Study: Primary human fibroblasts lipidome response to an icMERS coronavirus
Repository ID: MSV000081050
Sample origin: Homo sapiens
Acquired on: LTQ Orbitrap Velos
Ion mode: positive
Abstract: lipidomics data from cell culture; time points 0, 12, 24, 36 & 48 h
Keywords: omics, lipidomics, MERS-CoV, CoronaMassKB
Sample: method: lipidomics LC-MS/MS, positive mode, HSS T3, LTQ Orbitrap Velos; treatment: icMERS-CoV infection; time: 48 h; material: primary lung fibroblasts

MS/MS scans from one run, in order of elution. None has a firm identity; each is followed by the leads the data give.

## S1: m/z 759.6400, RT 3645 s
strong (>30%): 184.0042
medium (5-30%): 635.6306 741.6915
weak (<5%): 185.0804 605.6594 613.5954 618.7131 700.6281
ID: Ion formula probably C43H88N2O6P+.

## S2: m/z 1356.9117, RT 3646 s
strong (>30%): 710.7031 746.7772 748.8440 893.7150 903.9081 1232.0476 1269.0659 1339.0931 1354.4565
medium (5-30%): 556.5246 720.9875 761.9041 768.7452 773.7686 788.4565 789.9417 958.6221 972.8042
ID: Ion formula probably C68H130N3O23+. Another ion of the same compound would help confirm this. Some main peaks are unassigned, so the spectrum may be mixed.

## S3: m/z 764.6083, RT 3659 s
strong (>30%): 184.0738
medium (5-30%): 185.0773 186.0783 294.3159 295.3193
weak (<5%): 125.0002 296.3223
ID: A weak lead: PC 34:0, C42H84NO8P, [M+H]+. What was isolated is the M+2 isotope of that ion.

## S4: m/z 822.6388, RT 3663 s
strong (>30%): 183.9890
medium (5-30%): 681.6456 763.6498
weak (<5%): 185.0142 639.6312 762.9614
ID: Ion formula probably C48H89NO7P+.

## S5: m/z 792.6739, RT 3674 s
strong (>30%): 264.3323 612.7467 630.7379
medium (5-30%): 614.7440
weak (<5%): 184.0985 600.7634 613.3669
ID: The ion is C48H90NO7+. A better scan would help confirm this. Some main peaks are unassigned, so the spectrum may be mixed.

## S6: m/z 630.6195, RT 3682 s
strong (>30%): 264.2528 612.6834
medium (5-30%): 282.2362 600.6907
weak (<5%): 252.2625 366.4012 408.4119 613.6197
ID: The ion is C42H80NO2+. A better scan would help confirm this. Some main peaks are unassigned, so the spectrum may be mixed.

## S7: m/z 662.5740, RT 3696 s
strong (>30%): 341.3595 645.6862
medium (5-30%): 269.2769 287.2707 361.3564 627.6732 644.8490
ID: Ion formula probably C41H76NO5+. A better scan would help confirm this. Some main peaks are unassigned, so the spectrum may be mixed.

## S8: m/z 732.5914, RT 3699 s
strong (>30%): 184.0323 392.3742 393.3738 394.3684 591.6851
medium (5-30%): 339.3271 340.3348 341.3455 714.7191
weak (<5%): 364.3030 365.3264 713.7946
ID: The ion is C41H83NO7P+. A better scan would help confirm this.
Peak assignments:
  394.3684 C25H48NO2+
  393.3738 C26H49O2+
  339.3271 C22H43O2+

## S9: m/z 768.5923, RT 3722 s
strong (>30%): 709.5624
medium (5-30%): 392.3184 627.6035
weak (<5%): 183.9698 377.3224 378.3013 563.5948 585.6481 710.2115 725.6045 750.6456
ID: Ion formula probably C44H83NO7P+. Some main peaks are unassigned, so the spectrum may be mixed.

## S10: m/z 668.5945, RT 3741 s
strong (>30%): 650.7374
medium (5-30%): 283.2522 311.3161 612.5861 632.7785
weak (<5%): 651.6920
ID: Reads as inorganic or metal-containing ion.

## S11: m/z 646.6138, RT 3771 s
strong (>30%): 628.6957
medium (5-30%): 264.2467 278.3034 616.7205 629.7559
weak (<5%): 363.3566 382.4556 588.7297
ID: The ion is C42H80NO3+. A better scan would help confirm this. Some main peaks are unassigned, so the spectrum may be mixed.

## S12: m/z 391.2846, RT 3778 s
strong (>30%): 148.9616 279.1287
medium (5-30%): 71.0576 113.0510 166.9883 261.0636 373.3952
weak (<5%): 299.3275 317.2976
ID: Ion formula probably C24H39O4+. A better scan would help confirm this. Some main peaks are unassigned, so the spectrum may be mixed.

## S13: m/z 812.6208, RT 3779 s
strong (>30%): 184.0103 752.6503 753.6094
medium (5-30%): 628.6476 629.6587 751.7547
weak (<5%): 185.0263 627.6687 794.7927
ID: The ion is C46H87NO8P+. A better scan would help confirm this. Some main peaks are unassigned, so the spectrum may be mixed.

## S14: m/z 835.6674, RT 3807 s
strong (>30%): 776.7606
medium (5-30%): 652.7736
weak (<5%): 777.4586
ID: The ion is C47H93N2NaO6P+. A better scan would help confirm this.

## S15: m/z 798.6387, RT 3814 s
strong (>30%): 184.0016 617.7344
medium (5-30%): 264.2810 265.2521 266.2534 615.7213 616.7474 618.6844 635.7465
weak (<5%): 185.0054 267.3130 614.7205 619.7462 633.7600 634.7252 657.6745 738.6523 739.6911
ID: A weak lead: PC 38:1, C46H90NO8P, [M+H-H2O]+.
Peak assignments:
  265.2521 C18H33O+
  184.0016 C3H7NO6P+

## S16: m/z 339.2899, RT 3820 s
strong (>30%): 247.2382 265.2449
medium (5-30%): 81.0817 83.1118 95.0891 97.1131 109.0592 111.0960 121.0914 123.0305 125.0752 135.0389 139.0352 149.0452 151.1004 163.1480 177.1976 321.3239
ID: Ion formula probably C21H39O3+. Some main peaks are unassigned, so the spectrum may be mixed.

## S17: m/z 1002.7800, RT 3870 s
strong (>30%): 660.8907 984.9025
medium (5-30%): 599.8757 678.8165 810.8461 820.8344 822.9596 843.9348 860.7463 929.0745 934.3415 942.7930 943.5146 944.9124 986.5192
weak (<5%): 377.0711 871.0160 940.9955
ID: Ion formula probably C56H108NO13+. A better scan would help confirm this. Some main peaks are unassigned, so the spectrum may be mixed.

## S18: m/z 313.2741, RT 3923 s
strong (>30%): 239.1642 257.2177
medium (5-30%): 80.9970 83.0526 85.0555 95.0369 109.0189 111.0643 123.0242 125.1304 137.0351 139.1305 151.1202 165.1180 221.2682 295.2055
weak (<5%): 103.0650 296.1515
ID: Ion formula probably C19H37O3+. Some main peaks are unassigned, so the spectrum may be mixed.

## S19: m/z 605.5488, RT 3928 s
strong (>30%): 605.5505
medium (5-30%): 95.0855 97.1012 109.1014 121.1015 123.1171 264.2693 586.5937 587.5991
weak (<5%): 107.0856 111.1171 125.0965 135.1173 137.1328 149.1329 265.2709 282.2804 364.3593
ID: Fragments with one fitting formula: 149.1329 C11H17+, 137.1328 C10H17+, 135.1173 C10H15+, 125.0965 C8H13O+, 123.1171 C9H15+, 121.1015 C9H13+, 111.1171 C8H15+, 109.1014 C8H13+, 107.0856 C8H11+, 97.1012 C7H13+, 95.0855 C7H11+.

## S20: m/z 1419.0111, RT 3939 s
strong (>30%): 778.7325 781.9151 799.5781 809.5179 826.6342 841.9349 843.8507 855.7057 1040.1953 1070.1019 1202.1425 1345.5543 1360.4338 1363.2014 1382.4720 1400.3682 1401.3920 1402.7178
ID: Ion formula probably C77H146NO17P2+. A better scan would help confirm this. Some main peaks are unassigned, so the spectrum may be mixed.

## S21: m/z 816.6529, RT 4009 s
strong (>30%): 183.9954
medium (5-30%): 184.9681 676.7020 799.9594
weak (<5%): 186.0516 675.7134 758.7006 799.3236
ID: Ion formula probably C46H91NO8P+. A better scan would help confirm this.

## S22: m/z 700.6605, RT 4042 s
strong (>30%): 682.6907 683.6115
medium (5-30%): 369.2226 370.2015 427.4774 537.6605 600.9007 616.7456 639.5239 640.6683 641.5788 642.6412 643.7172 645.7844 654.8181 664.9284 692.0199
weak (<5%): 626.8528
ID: Ion formula probably C44H87NNaO3+. Another ion of the same compound would help confirm this.

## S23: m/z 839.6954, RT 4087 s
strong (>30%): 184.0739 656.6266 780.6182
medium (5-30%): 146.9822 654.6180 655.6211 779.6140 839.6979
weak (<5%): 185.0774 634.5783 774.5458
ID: Ion formula probably C47H95N2NaO6P+. What was isolated is the M+2 isotope of that ion.

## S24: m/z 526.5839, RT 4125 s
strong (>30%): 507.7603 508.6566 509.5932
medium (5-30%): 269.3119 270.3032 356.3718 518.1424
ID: Reads as inorganic or metal-containing ion.

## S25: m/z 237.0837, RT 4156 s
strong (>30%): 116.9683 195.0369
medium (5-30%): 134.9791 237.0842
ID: Reads as calcium adduct ion (CaC8H21O3S+).
